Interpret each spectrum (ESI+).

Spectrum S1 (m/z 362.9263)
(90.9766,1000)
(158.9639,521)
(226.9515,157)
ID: Probably not a sample metabolite as such: salt cluster ion, C5H5O10Na6+. Estimated probability 0.94. Retention time: 320 s.

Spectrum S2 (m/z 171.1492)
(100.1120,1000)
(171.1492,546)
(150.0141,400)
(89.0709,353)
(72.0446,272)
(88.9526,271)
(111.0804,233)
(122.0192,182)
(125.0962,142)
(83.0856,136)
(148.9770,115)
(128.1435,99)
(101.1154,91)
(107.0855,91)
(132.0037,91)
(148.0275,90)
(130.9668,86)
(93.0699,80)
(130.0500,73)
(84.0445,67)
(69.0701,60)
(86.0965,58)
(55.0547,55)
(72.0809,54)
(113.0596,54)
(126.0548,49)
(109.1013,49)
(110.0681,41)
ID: C9H19N2O+; most likely C9H18N2O as [M+H]+. No structure assigned. Estimated probability 0.83. Retention time: 320 s.
Fragment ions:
  55.0547 C4H7+
  69.0701 C5H9+
  72.0446 C3H6NO+ (loss of C6H13N)
  72.0809 C4H10N+ (loss of C5H9NO)
  83.0856 C6H11+ (loss of C3H8N2O)
  84.0445 C4H6NO+ (loss of C5H13N)
  86.0965 C5H12N+ (loss of C4H7NO)
  89.0709 C3H9N2O+ (loss of C6H10)
  93.0699 C7H9+ (loss of C2H10N2O)
  100.1120 C6H14N+ (loss of C3H5NO)
  107.0855 C8H11+ (loss of CH8N2O)
  109.1013 C8H13+ (loss of CH6N2O)
  111.0804 C7H11O+ (loss of C2H8N2)
  125.0962 C8H13O+ (loss of CH6N2)
  128.1435 C8H18N+ (loss of HNCO)
  171.1492 C9H19N2O+ (precursor)

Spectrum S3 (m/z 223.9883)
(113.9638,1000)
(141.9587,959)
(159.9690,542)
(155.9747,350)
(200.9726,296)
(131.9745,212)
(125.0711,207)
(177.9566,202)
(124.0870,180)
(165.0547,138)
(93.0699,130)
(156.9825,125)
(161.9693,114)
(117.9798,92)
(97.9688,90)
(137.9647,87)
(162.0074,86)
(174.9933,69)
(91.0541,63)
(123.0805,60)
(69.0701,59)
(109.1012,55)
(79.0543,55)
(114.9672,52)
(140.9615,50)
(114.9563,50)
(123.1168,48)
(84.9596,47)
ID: Likely inorganic or metal-containing ion. Estimated probability 0.80. Retention time: 321 s.

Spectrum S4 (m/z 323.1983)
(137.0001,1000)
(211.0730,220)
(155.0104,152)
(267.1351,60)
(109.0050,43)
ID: [M+H]+ of C15H31O5P, probably butyl 3-dibutoxyphosphorylpropanoate, CCCCOC(=O)CCP(=O)(OCCCC)OCCCC. Estimated probability 0.71. Retention time: 321 s.
Chance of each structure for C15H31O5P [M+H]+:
  butyl 3-dibutoxyphosphorylpropanoate, CCCCOC(=O)CCP(=O)(OCCCC)OCCCC (0.71)
  something else (0.29)
Fragment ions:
  109.0050 C2H6O3P+
  137.0001 C3H6O4P+
  155.0104 C3H8O5P+
  211.0730 C7H16O5P+
  267.1351 C11H24O5P+ (loss of C4H8)

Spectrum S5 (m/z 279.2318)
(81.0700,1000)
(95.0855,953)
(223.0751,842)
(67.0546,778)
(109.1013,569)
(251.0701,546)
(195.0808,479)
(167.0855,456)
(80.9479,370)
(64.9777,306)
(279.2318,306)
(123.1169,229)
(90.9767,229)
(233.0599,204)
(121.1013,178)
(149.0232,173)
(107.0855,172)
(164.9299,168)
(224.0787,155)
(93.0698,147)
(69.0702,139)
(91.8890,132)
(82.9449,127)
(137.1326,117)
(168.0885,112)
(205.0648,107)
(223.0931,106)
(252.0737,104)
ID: Composition C18H31O2+; not identified further. Retention time: 324 s.

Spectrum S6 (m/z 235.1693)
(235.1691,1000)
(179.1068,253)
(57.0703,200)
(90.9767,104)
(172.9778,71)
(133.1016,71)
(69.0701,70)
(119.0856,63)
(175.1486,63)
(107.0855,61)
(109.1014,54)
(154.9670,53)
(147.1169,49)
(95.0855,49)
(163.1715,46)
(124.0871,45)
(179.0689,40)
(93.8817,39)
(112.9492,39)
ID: C15H23O2+; most likely C15H22O2 as [M+H]+. No structure assigned. Estimated probability 0.82. Retention time: 326 s.
Chance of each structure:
  3,5-Ditert-butyl-4-hydroxybenzaldehyde, CC(C)(C)c1cc(C=O)cc(C(C)(C)C)c1O as [M+H]+ (0.29)
  (2,4-dimethyl-8-methylidene-2-adamantyl) acetate, C=C1C2CC3CC1C(C)(OC(C)=O)C(C2)C3C as [M+H]+ (0.04)
  Kikkanol E, C=C1CCC=C(C=O)CCC(C(C)C)C(O)C1O as [M+H-H2O]+ (0.03)
  something else (0.64)
Fragment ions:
  57.0703 C4H9+
  69.0701 C5H9+
  95.0855 C7H11+
  107.0855 C8H11+
  109.1014 C8H13+
  119.0856 C9H11+
  133.1016 C10H13+
  147.1169 C11H15+ (loss of C4H8O2)
  175.1486 C13H19+ (loss of C2H4O2)
  179.1068 C11H15O2+ (loss of C4H8)
  235.1691 C15H23O2+ (precursor)

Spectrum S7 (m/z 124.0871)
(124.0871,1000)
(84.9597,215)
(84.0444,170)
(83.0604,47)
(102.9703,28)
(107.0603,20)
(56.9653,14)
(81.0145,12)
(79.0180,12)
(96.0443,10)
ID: Tentative composition C6H10N3+. May be an in-source fragment. Retention time: 330 s.

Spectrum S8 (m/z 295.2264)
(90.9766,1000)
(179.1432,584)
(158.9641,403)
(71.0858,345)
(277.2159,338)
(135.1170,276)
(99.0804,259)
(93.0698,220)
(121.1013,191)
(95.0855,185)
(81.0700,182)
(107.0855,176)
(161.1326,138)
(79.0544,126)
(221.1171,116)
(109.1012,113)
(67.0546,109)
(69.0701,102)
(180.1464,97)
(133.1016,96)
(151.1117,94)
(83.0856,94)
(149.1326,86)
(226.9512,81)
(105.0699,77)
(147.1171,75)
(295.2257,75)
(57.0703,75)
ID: C18H31O3+; most likely C18H30O3 as [M+H]+. No structure assigned. Estimated probability 0.82. Retention time: 334 s.
Fragment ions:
  57.0703 C4H9+
  67.0546 C5H7+
  69.0701 C5H9+
  71.0858 C5H11+
  79.0544 C6H7+
  81.0700 C6H9+
  83.0856 C6H11+
  93.0698 C7H9+
  95.0855 C7H11+
  99.0804 C6H11O+
  105.0699 C8H9+
  107.0855 C8H11+
  109.1012 C8H13+
  121.1013 C9H13+
  133.1016 C10H13+
  135.1170 C10H15+
  147.1171 C11H15+
  149.1326 C11H17+
  151.1117 C10H15O+
  161.1326 C12H17+
  179.1432 C12H19O+
  277.2159 C18H29O2+ (loss of H2O)
  295.2257 C18H31O3+ (precursor)

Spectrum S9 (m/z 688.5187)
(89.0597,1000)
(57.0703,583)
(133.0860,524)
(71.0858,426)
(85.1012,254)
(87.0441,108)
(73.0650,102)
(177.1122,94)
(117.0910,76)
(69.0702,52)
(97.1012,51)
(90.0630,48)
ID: [M+NH4]+ of C34H70O12; a weak lead is CCCCCCCCCCCCOCCOCCOCCOCCOCCOCCOCCOCCOCCOCCOCCO or something close to it. Estimated probability 0.57. Retention time: 335 s.
Chance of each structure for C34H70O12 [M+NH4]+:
  CCCCCCCCCCCCOCCOCCOCCOCCOCCOCCOCCOCCOCCOCCOCCO (0.57)
  something else (0.43)
Fragment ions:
  57.0703 C4H9+
  69.0702 C5H9+
  71.0858 C5H11+
  73.0650 C4H9O+
  85.1012 C6H13+
  87.0441 C4H7O2+
  89.0597 C4H9O2+
  97.1012 C7H13+
  117.0910 C6H13O2+
  133.0860 C6H13O3+
  177.1122 C8H17O4+

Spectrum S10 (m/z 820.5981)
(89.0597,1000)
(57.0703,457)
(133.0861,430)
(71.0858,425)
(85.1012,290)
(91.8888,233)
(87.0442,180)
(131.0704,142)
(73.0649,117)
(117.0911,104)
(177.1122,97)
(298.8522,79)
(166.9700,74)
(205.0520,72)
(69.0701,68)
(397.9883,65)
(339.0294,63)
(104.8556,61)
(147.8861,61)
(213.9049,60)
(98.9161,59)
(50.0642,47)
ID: C40H86NO15+; most likely C40H82O15 as [M+NH4]+. No structure assigned. Estimated probability 0.85. Retention time: 336 s.
Chance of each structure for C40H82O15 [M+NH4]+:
  CCCCCCCCCCCCOCCOCCOCCOCCOCCOCCOCCOCCOCCOCCOCCOCCOCCOCCO (0.30)
  something else (0.70)
Fragment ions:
  57.0703 C4H9+
  69.0701 C5H9+
  71.0858 C5H11+
  73.0649 C4H9O+
  85.1012 C6H13+
  87.0442 C4H7O2+
  89.0597 C4H9O2+
  117.0911 C6H13O2+
  131.0704 C6H11O3+
  133.0861 C6H13O3+
  177.1122 C8H17O4+

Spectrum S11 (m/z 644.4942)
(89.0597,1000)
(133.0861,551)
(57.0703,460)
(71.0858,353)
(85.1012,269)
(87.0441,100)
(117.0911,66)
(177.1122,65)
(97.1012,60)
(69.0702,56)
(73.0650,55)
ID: [M+NH4]+ of C32H66O11; a weak lead is CCCCCCCCCCCCOCCOCCOCCOCCOCCOCCOCCOCCOCCOCCO or something close to it. Likely class: Organooxygen compounds. Estimated probability 0.54. Retention time: 338 s.
Chance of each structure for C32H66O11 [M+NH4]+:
  CCCCCCCCCCCCOCCOCCOCCOCCOCCOCCOCCOCCOCCOCCO (0.54)
  something else (0.46)
Fragment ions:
  57.0703 C4H9+
  69.0702 C5H9+
  71.0858 C5H11+
  73.0650 C4H9O+
  85.1012 C6H13+
  87.0441 C4H7O2+
  89.0597 C4H9O2+
  97.1012 C7H13+
  117.0911 C6H13O2+
  133.0861 C6H13O3+
  177.1122 C8H17O4+

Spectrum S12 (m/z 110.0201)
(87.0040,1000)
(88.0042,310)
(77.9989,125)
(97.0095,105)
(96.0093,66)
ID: Probably not a sample metabolite as such: magnesium adduct ion, MgC2H4N3O+. This scan alone may not settle the call. Estimated probability 0.89. Retention time: 338 s.

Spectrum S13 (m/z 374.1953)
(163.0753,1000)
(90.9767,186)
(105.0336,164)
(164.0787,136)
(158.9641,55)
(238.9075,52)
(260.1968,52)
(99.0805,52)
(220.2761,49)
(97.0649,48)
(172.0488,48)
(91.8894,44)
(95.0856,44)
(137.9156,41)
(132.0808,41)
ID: C21H28NO5+; most likely C21H24O5 as [M+NH4]+. No structure assigned. Estimated probability 0.86. Retention time: 338 s.
Chance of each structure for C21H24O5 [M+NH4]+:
  CC(COC(C)C(C)OC(=O)c1ccccc1)OC(=O)c1ccccc1 (in silico) (0.16)
  something else (0.84)
Fragment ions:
  95.0856 C7H11+
  97.0649 C6H9O+
  99.0805 C6H11O+
  105.0336 C7H5O+
  163.0753 C10H11O2+

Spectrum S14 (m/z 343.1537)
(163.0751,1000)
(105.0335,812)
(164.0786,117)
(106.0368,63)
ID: Tentatively Di(propylene glycol) dibenzoate, CC(COCC(C)OC(=O)c1ccccc1)OC(=O)c1ccccc1 (C20H22O5, [M+H]+). Estimated probability 0.61. Retention time: 339 s.
Chance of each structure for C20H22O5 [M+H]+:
  Di(propylene glycol) dibenzoate, CC(COCC(C)OC(=O)c1ccccc1)OC(=O)c1ccccc1 (0.61)
  2-(2-benzoyloxypropoxy)propyl benzoate, CC(COC(=O)c1ccccc1)OCC(C)OC(=O)c1ccccc1 (0.11)
  3-(3-benzoyloxypropoxy)propyl benzoate, O=C(OCCCOCCCOC(=O)c1ccccc1)c1ccccc1 (0.10)
  2-(1-benzoyloxypropan-2-yloxy)propyl benzoate, CC(COC(=O)c1ccccc1)OC(C)COC(=O)c1ccccc1 (0.09)
  something else (0.09)
Fragment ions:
  105.0335 C7H5O+
  163.0751 C10H11O2+

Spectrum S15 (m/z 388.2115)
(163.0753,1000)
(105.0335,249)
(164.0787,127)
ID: Tentative composition C22H30NO5+. Estimated probability 0.90. Retention time: 339 s.
Fragment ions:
  105.0335 C7H5O+
  163.0753 C10H11O2+

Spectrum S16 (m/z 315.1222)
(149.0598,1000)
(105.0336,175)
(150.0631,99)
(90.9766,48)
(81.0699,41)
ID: [M+H]+ of C18H18O5, probably Diethylene glycol dibenzoate, O=C(OCCOCCOC(=O)c1ccccc1)c1ccccc1. Estimated probability 0.82. Retention time: 339 s.
Chance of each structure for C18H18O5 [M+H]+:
  Diethylene glycol dibenzoate, O=C(OCCOCCOC(=O)c1ccccc1)c1ccccc1 (0.82)
  something else (0.18)
Fragment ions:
  81.0699 C6H9+
  105.0336 C7H5O+ benzoyl
  149.0598 C9H9O2+

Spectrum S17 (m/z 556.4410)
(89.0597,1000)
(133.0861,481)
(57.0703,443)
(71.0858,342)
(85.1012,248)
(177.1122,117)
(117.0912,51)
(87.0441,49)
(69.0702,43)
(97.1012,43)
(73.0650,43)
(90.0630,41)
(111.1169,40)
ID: [M+NH4]+ of C28H58O9; probably Octaethylene glycol monododecyl ether, CCCCCCCCCCCCOCCOCCOCCOCCOCCOCCOCCOCCO or a near isomer. Likely class: Organooxygen compounds. Estimated probability 0.74. Retention time: 340 s.
Chance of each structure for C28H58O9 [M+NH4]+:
  Octaethylene glycol monododecyl ether, CCCCCCCCCCCCOCCOCCOCCOCCOCCOCCOCCOCCO (0.74)
  something else (0.26)
Fragment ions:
  57.0703 C4H9+
  69.0702 C5H9+
  71.0858 C5H11+
  73.0650 C4H9O+
  85.1012 C6H13+
  87.0441 C4H7O2+
  89.0597 C4H9O2+
  97.1012 C7H13+
  111.1169 C8H15+
  117.0912 C6H13O2+
  133.0861 C6H13O3+
  177.1122 C8H17O4+

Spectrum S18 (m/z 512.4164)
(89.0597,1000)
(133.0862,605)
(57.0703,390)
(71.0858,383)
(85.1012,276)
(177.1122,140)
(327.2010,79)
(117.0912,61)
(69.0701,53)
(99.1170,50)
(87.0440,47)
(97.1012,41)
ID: [M+NH4]+ of C26H54O8; a weak lead is Dodecylheptaglycol, CCCCCCCCCCCCOCCOCCOCCOCCOCCOCCOCCO or something close to it. Estimated probability 0.54. Retention time: 342 s.
Chance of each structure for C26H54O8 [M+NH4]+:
  Dodecylheptaglycol, CCCCCCCCCCCCOCCOCCOCCOCCOCCOCCOCCO (0.54)
  something else (0.46)
Fragment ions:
  57.0703 C4H9+
  69.0701 C5H9+
  71.0858 C5H11+
  85.1012 C6H13+
  87.0440 C4H7O2+
  89.0597 C4H9O2+
  97.1012 C7H13+
  99.1170 C7H15+
  117.0912 C6H13O2+
  133.0862 C6H13O3+
  177.1122 C8H17O4+
  327.2010 C14H31O8+

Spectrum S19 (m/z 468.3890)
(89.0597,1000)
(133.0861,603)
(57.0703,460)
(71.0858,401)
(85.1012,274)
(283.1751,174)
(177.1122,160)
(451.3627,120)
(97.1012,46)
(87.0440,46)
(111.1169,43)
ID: [M+NH4]+ of C24H50O7; a weak lead is Hexaethylene glycol monododecyl ether, CCCCCCCCCCCCOCCOCCOCCOCCOCCOCCO or something close to it. Estimated probability 0.57. Retention time: 343 s.
Chance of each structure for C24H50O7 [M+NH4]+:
  Hexaethylene glycol monododecyl ether, CCCCCCCCCCCCOCCOCCOCCOCCOCCOCCO (0.57)
  something else (0.43)
Fragment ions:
  57.0703 C4H9+
  71.0858 C5H11+
  85.1012 C6H13+
  87.0440 C4H7O2+
  97.1012 C7H13+
  111.1169 C8H15+
  283.1751 C12H27O7+
  451.3627 C24H51O7+ (loss of NH3)
